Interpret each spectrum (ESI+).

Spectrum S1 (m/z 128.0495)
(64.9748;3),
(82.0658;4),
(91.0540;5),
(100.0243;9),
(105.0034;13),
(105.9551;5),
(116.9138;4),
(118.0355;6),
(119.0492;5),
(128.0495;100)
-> Ion formula C9H6N+; adduct and structure open. This ion alone may not settle the call. RT = 1.0 min

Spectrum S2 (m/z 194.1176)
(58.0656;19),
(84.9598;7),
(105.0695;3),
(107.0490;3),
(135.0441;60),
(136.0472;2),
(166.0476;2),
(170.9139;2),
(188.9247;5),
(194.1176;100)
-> Tentatively (4-carboxyphenyl)methyl-trimethylazanium, C[N+](C)(C)Cc1ccc(C(=O)O)cc1 (C11H16NO2, [M]+). RT = 1.1 min.
Peaks:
- 58.0656: C3H8N+
- 105.0695: C8H9+ loss of C3H7NO2
- 107.0490: C7H7O+ loss of C4H9NO
- 135.0441: C8H7O2+ loss of C3H9N
- 194.1176: C11H16NO2+ precursor
Structure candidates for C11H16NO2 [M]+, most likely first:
- (4-carboxyphenyl)methyl-trimethylazanium, C[N+](C)(C)Cc1ccc(C(=O)O)cc1 56%
- (3-carboxyphenyl)methyl-trimethylazanium, C[N+](C)(C)Cc1cccc(C(=O)O)c1 6%
- not listed 38%

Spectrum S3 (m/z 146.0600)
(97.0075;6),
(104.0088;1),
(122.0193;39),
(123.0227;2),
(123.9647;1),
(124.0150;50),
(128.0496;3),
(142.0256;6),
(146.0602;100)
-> Ion formula C9H8NO+; adduct and structure open. RT = 1.1 min

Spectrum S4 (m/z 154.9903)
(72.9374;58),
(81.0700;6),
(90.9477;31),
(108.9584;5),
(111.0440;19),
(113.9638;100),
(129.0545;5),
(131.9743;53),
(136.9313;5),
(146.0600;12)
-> Likely inorganic or metal-containing ion. RT = 1.1 min

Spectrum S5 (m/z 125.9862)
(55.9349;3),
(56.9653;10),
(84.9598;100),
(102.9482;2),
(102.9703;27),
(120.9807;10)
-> Probably not a sample metabolite as such: calcium adduct ion, CaC3H4NO2+. RT = 1.2 min

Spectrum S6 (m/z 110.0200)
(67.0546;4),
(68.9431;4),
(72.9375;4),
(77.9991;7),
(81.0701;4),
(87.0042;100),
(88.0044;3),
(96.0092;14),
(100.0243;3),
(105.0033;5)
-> Probably not a sample metabolite as such: magnesium adduct ion, MgC2H4N3O+. RT = 1.2 min

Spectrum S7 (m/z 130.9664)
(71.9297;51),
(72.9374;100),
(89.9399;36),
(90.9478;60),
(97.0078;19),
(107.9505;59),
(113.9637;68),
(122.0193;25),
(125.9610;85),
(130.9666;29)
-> Probably not a sample metabolite as such: iron adduct ion, FeC2H5NO2+. RT = 1.2 min

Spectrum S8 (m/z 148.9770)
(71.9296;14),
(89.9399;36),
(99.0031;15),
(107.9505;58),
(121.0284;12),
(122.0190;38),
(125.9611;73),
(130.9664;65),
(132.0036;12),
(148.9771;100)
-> Likely inorganic or metal-containing ion. RT = 1.3 min

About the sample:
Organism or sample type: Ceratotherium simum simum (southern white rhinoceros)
MS platform: Q Exactive
Preparation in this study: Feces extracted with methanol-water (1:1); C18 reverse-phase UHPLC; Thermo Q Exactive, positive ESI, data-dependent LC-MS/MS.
Extract: methanol-water (1:1)
Material: feces
Setting: zoo
Method: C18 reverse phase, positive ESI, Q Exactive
Health: healthy
Latitude and longitude as deposited: 32.88 N, 117.23 W
Sex: female
Data set: SD Zoo - Rhino fecal samples 2019
MassIVE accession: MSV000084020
